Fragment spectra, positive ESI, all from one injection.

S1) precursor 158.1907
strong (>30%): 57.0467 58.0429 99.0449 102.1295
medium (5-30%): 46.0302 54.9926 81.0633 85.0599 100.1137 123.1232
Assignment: Neutral losses: C4H8 to 102.1295. No confident formula. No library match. Observed at 800 s.

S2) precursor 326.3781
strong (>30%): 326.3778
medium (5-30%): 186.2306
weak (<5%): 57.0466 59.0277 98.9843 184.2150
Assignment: Tentative composition C22H48N+. A better scan would help confirm this. Observed at 846 s.

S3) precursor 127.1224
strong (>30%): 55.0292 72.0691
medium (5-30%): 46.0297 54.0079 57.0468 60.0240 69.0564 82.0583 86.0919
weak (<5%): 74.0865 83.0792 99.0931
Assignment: Likely formula C7H14N2 ([M+H]+, ion C7H15N2+). Estimated probability 0.75. Observed at 855 s.

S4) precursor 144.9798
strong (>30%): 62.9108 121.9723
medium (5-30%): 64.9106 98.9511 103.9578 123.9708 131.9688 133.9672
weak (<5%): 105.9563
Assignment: Reads as inorganic or metal-containing ion. Estimated probability 0.80. Observed at 833 s.

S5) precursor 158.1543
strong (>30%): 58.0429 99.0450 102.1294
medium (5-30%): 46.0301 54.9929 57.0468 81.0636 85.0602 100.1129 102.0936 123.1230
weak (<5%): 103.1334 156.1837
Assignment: Neutral losses: C4H8 to 102.0936. Low-mass fragments fit 100.1129 C6H14N+. No confident formula. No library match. Observed at 867 s.

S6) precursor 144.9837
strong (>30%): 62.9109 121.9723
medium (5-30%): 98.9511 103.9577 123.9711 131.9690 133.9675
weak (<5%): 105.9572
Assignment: Reads as inorganic or metal-containing ion. Estimated probability 0.80. Observed at 842 s.

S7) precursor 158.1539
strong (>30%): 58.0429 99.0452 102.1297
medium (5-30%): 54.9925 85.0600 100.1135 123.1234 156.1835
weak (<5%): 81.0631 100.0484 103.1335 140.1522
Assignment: Tentative composition C9H20NO+. A better scan would help confirm this. Observed at 803 s.

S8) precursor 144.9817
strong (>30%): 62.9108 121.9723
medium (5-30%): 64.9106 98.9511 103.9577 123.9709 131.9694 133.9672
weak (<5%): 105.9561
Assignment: Reads as inorganic or metal-containing ion. Estimated probability 0.80. Observed at 862 s.

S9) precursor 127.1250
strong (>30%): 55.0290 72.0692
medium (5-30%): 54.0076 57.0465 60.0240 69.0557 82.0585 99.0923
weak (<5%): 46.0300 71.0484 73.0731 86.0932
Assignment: Low-mass fragments fit 99.0923 C5H11N2+. No confident formula. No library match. Observed at 848 s.

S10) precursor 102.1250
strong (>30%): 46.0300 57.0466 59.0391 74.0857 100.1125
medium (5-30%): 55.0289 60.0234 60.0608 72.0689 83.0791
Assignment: No confident formula. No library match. Observed at 814 s.

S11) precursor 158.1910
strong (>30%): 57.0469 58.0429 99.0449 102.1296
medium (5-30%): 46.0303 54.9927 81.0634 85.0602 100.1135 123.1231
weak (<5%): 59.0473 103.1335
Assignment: Neutral losses: C4H8 to 102.1296. No confident formula. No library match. Observed at 866 s.

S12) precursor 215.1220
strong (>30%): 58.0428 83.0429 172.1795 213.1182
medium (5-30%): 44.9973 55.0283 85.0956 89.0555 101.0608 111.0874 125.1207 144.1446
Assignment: Low-mass fragments fit 55.0283 C2H3N2+. No confident formula. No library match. Observed at 787 s.

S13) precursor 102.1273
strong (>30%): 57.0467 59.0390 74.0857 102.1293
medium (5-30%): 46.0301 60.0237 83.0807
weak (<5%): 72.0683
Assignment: Tentative composition C6H16N+. A better scan would help confirm this. Some main peaks are unassigned, so the spectrum may be mixed. Observed at 817 s.

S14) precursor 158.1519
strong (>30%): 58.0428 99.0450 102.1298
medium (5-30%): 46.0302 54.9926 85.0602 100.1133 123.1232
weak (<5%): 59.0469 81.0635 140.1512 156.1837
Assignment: The ion is C9H20NO+. A better scan would help confirm this. Observed at 806 s.

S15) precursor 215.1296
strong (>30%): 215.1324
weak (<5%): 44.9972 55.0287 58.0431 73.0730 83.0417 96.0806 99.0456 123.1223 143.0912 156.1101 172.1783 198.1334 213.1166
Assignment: Low-mass fragments fit 96.0806 C6H10N+, 55.0287 C2H3N2+. No confident formula. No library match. Observed at 835 s.

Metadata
Species: Taonia atomaria
MS platform: LCMS-qTOF
Preparation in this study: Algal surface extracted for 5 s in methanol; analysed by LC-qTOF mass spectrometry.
Extract: methanol, 5 s surface dip
Material: algal surface extract
Title: Taonia atomaria EMPREINTES project
